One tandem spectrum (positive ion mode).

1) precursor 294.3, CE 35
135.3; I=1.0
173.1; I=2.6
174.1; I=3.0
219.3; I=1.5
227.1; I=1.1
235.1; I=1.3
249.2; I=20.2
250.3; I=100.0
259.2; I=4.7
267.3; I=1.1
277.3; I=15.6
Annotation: Tentative composition C15H36NO4+. The call may need more than this one scan. It comes off at 2212 s.

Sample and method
Listed for the study as a whole: Medicago truncatula, blank sample
Mass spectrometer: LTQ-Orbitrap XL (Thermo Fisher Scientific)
This injection: cultivar: Jemalong A17; treatment: Unlabeled; tissue: shoot
Study: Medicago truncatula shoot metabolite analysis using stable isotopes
